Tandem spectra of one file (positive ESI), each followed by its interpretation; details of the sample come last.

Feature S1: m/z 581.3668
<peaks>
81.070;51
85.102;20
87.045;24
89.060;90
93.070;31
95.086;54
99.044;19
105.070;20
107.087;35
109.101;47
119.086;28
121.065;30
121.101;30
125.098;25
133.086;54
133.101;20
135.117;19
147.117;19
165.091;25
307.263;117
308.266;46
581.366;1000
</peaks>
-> Ion C30H54NaO9+, likely [M+Na]+ of C30H54O9; structure open. Another ion of the same compound would help confirm this. Observed at 319 s.
Assigned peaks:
81.070: C6H9+
85.102: C6H13+
87.045: C4H7O2+
89.060: C4H9O2+
93.070: C7H9+
95.086: C7H11+
99.044: C5H7O2+
105.070: C8H9+
109.101: C8H13+
119.086: C9H11+
121.065: C8H9O+
133.086: C6H13O3+
133.101: C10H13+
135.117: C10H15+
147.117: C11H15+
165.091: C10H13O2+
307.263: C20H35O2+
581.366: precursor

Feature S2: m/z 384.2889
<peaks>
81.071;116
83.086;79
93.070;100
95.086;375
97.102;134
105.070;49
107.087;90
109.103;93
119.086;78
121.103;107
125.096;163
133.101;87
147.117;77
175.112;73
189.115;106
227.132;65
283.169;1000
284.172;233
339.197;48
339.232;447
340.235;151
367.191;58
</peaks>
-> Best ion formula, uncertain: C25H38NO2+. Observed at 293 s.
Assigned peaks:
81.071: C6H9+
83.086: C6H11+
93.070: C7H9+
95.086: C7H11+
97.102: C7H13+
105.070: C8H9+
119.086: C9H11+
125.096: C8H13O+
133.101: C10H13+
147.117: C11H15+
175.112: C12H15O+
189.115: C12H15NO+•
283.169: C19H23O2+
339.232: C23H31O2+ loss of C2H7N

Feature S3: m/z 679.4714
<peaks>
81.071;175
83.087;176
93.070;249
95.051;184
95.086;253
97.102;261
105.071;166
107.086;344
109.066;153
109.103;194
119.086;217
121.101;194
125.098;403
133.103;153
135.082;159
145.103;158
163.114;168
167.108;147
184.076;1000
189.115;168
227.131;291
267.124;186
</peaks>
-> By mass alone: 119.086 C9H11+, 107.086 C8H11+, 97.102 C7H13+, 95.086 C7H11+, 93.070 C7H9+. Observed at 292 s.

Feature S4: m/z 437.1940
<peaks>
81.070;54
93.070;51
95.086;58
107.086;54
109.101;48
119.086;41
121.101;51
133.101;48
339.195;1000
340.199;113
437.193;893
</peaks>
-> Best ion formula, uncertain: C21H34KO7+. A better scan would help confirm this. Observed at 295 s.

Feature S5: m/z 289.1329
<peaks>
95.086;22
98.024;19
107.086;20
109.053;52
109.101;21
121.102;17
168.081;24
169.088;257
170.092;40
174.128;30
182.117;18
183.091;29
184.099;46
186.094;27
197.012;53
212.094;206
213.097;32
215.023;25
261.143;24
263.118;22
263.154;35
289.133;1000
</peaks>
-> Ion C19H17N2O+, likely [M+H]+ of C19H16N2O; structure open. Observed at 301 s.
Assigned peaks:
95.086: C7H11+
107.086: C8H11+
109.053: C6H7NO+•
168.081: C12H10N+
169.088: C12H11N+•
183.091: C12H11N2+
184.099: C12H12N2+•
212.094: C13H12N2O+•
263.118: C17H15N2O+ loss of C2H2
289.133: precursor
Ranked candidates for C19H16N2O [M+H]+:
0.09 4-(4-anilinoanilino)benzaldehyde, O=Cc1ccc(Nc2ccc(Nc3ccccc3)cc2)cc1
0.04 4-[(4-anilinophenyl)iminomethyl]phenol, Oc1ccc(C=Nc2ccc(Nc3ccccc3)cc2)cc1
0.87 not listed

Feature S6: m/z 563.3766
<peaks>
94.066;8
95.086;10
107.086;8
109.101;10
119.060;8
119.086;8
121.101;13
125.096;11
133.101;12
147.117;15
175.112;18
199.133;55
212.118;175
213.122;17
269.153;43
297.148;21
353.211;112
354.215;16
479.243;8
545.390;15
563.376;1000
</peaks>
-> [M+Na]+ of C27H56O10; best candidate, uncertain: CCCCCCCCCOCCOCCOCCOCCOCCOCCOCCOCCOCCO. Likely class: Organooxygen compounds. Another ion of the same compound would help confirm this. Observed at 304 s.
Assigned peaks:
95.086: C7H11+
107.086: C8H11+
109.101: C8H13+
119.086: C9H11+
125.096: C8H13O+
133.101: C10H13+
147.117: C11H15+
175.112: C12H15O+
199.133: C11H19O3+
269.153: C18H21O2+
563.376: precursor

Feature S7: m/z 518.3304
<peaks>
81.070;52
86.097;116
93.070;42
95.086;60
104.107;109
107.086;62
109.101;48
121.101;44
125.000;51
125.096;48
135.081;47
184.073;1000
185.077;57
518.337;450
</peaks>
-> By mass alone: 107.086 C8H11+, 104.107 C5H14NO+, 95.086 C7H11+, 86.097 C5H12N+, 81.070 C6H9+. Observed at 295 s.

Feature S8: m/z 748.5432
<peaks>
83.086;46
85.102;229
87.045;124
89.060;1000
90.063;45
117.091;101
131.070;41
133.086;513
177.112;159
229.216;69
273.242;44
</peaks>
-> By mass alone: 133.086 C6H13O3+, 117.091 C6H13O2+, 89.060 C4H9O2+, 87.045 C4H7O2+, 85.102 C6H13+. Observed at 312 s.

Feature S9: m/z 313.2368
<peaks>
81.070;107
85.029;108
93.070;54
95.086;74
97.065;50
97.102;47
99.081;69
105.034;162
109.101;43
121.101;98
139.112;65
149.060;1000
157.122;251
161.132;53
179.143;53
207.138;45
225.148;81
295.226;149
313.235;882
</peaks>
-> Neutral losses: H2O to 295.226. By mass alone: 157.122 C9H17O2+, 139.112 C9H15O+, 99.081 C6H11O+, 95.086 C7H11+, 93.070 C7H9+, 85.029 C4H5O2+, 81.070 C6H9+. Observed at 315 s.

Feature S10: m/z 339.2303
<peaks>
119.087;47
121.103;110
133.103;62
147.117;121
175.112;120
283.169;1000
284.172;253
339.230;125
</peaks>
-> Neutral losses: C4H8 to 283.169. By mass alone: 147.117 C11H15+. Formula candidates: C23H31O2+, score 0.26. Observed at 285 s.

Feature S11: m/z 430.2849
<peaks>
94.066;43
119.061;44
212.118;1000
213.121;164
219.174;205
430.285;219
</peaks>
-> Best ion formula, uncertain: C28H36N3O+. Observed at 307 s.
Assigned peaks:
94.066: C6H8N+
119.061: C7H7N2+
212.118: C13H14N3+
219.174: C15H23O+
430.285: precursor
Ranked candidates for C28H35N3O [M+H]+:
0.13 CC(C)(C)c1cc(CNC(=Nc2ccccc2)Nc2ccccc2)cc(C(C)(C)C)c1O (in silico)
0.87 not listed

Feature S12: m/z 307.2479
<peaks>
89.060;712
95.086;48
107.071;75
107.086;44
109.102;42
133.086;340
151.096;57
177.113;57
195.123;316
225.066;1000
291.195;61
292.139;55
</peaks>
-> Ion C16H35O5+, likely [M+H]+ of C16H34O5; structure open. Observed at 287 s.
Assigned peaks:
89.060: C4H9O2+
95.086: C7H11+
107.071: C4H11O3+
107.086: C8H11+
109.102: C8H13+
133.086: C6H13O3+
151.096: C6H15O4+
177.113: C8H17O4+
195.123: C8H19O5+
Ranked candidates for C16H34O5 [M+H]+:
0.34 CCCCCCCCOCCOCCOCCOCCO
0.66 not listed

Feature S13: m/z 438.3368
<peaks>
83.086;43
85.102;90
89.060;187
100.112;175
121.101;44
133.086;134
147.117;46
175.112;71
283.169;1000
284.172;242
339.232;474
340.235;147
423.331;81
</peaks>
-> By mass alone: 133.086 C6H13O3+, 100.112 C6H14N+, 89.060 C4H9O2+, 85.102 C6H13+. Observed at 306 s.

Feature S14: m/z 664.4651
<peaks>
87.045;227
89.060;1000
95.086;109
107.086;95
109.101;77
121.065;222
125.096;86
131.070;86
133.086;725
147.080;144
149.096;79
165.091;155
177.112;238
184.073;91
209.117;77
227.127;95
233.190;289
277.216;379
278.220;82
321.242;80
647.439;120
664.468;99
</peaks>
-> Ion C34H66NO11+, likely [M+NH4]+ of C34H62O11; structure open. Observed at 317 s.
Assigned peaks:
87.045: C4H7O2+
89.060: C4H9O2+
95.086: C7H11+
107.086: C8H11+
109.101: C8H13+
121.065: C8H9O+
125.096: C8H13O+
131.070: C6H11O3+
133.086: C6H13O3+
147.080: C10H11O+
149.096: C10H13O+
165.091: C10H13O2+
177.112: C8H17O4+
209.117: C12H17O3+
227.127: C12H19O4+
233.190: C16H25O+
277.216: C18H29O2+
321.242: C20H33O3+
647.439: C34H63O11+ loss of NH3
664.468: precursor
Ranked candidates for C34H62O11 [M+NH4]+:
0.28 Oxtoxynol-10, CC(C)(C)CC(C)(C)c1ccc(OCCOCCOCCOCCOCCOCCOCCOCCOCCOCCO)cc1
0.10 CCCCCCCCc1ccc(OCCOCCOCCOCCOCCOCCOCCOCCOCCOCCO)cc1
0.62 not listed

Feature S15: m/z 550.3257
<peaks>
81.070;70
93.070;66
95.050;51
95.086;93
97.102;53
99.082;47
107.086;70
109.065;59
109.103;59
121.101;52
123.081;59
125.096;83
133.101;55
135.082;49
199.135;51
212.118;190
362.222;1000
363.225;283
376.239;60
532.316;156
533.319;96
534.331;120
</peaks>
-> Neutral losses: H2O to 532.316. By mass alone: 133.101 C10H13+, 125.096 C8H13O+, 123.081 C8H11O+, 109.065 C7H9O+, 107.086 C8H11+, 97.102 C7H13+, 95.086 C7H11+, 95.050 C6H7O+, 93.070 C7H9+, 81.070 C6H9+. Formula candidates: C28H50NNaO6P+, score 0.14. Observed at 292 s.

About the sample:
Source given for the study: Bike
MS platform: Q Exactive
Study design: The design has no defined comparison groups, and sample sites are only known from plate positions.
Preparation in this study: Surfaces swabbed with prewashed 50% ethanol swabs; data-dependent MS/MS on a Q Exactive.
Extract: 50% ethanol swab
Setting: bike and helmet surfaces
Material: swab of bike, helmet or lock surface
Project: Wide MS Course Human Habitat Group 1
Accession: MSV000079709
